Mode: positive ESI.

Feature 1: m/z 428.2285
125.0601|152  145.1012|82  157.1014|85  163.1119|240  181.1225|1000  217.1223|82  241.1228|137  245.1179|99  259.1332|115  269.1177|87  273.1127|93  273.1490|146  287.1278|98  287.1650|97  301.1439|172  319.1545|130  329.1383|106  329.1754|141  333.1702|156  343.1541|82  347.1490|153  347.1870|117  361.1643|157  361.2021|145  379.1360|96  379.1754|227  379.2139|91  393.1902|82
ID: Ion formula probably C21H34NO8+. tR 8.8 min.

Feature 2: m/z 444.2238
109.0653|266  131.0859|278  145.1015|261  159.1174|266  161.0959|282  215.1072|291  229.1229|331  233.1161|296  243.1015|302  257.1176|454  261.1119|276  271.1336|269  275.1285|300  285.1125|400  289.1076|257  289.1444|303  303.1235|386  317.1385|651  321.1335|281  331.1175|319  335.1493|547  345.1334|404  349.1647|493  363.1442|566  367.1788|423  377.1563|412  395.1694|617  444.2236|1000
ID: Probably not a sample metabolite as such: calcium adduct ion, CaC18H39NO7Na+. tR 8.8 min.

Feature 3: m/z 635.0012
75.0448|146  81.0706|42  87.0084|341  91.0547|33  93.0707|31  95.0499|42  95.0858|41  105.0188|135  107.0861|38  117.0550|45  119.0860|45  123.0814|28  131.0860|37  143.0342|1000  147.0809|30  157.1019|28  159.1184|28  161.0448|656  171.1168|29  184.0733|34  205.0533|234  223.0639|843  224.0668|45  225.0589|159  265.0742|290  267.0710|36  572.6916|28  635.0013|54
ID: Fragments with one fitting formula: 105.0188 C3H5O4+, 87.0084 C3H3O3+, 75.0448 C3H7O2+. tR 8.8 min.

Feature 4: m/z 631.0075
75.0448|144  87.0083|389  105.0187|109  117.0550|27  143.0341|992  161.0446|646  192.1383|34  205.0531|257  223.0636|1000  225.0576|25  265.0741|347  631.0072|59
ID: Fragments with one fitting formula: 105.0187 C3H5O4+, 87.0083 C3H3O3+, 75.0448 C3H7O2+. tR 8.7 min.

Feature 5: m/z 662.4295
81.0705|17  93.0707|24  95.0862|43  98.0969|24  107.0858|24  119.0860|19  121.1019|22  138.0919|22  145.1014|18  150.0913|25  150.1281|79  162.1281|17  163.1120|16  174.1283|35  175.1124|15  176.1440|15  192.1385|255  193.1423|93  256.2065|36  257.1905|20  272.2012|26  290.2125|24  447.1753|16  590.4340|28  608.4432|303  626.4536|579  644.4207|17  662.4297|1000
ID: Fragments with one fitting formula: 174.1283 C12H16N+, 150.1281 C10H16N+, 95.0862 C7H11+. tR 8.7 min.

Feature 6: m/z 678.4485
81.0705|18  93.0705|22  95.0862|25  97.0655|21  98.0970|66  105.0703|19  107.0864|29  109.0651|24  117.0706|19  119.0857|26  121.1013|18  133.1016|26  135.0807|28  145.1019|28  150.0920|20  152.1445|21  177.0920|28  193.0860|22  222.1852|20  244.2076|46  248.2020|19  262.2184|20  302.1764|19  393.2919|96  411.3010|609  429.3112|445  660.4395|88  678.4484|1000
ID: Neutral losses: H2O to 660.4395. Fragments with one fitting formula: 98.0970 C6H12N+. Formula candidates: C40H60N3O6+ (97% of fragment height). Top candidate: [M+H]+ of C40H59N3O6. tR 8.7 min.

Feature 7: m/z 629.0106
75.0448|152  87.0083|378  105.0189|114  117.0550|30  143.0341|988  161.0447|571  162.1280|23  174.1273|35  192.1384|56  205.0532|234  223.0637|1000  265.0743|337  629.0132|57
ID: Fragments with one fitting formula: 105.0189 C3H5O4+, 87.0083 C3H3O3+, 75.0448 C3H7O2+. tR 8.8 min.

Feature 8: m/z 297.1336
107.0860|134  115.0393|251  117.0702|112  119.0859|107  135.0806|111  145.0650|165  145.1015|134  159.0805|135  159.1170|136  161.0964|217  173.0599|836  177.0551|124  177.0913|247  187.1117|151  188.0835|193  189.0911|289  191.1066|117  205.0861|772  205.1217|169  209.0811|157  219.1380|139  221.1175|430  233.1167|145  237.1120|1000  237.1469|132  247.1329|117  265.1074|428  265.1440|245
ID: Neutral losses: CH4O to 265.1074, C6H10O5 to 135.0806, C6H12O6 to 117.0702. Ion C15H21O6+, likely [M+H]+ of C15H20O6; structure open. tR 8.7 min.

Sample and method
Source given for the study: environmental samples
MS platform: Q Exactive
Study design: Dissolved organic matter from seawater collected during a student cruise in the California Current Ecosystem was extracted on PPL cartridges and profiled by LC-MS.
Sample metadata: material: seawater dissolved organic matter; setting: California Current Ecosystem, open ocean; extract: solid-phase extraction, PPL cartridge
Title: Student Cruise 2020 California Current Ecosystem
